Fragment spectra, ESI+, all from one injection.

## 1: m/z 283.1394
major | 94.0651 [C6H8N+]; 146.0924 [C5H12N3O2+]
minor | 87.0441 [C4H7O2+]; 89.0597; 136.0757; 138.0550 [C7H8NO2+]; 148.0603; 152.0567
Annotation: C12H19N4O4+; most likely C12H18N4O4 as [M+H]+. No structure assigned. Likely class: Peptidomimetics. A better scan would help confirm this. Estimated probability 0.85. Eluted at 0.3 min.
Candidates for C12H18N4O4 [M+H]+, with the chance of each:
  CC(=O)NCCC(=O)NC(Cc1cncn1C)C(=O)O (in silico) (18%)
  not listed (82%)

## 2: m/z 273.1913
major | 137.0458 [C5H5N4O+]
minor | 70.0654 [C4H8N+]; 116.0706 [C5H10NO2+]; 130.0975 [C5H12N3O+]; 138.0497; 144.1019 [C7H14NO2+]
Annotation: Ion formula C12H25N4O3+; adduct and structure open. A better scan would help confirm this. Estimated probability 0.94. Eluted at 0.4 min.

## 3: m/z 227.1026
major | 70.0654 [C4H8N+]; 84.0445 [C4H6NO+]; 112.0505; 116.0706 [C5H10NO2+]
minor | 83.0605 [C4H7N2+]; 84.0809 [C5H10N+]; 141.0480; 181.0970 [C9H13N2O2+]; 209.0917 [C10H13N2O3+]; 227.1025 [precursor]
Annotation: C10H15N2O4+; most likely C10H14N2O4 as [M+H]+. No structure assigned. Likely class: Carboxylic acids and derivatives. Estimated probability 0.86. Eluted at 0.3 min.
Candidates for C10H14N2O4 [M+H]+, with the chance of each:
  PyroGlu-Pro, O=C1CCC(C(=O)N2CCCC2C(=O)O)N1 (29%)
  not listed (71%)

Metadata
Source given for the study: environmental samples
Mass spectrometer: Q Exactive
Preparation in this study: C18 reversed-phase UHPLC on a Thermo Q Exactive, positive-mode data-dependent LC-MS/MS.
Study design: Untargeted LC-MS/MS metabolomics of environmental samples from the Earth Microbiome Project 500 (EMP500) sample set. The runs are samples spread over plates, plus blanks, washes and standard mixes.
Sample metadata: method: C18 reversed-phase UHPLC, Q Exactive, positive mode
Title: EMP 500 Metabolomics
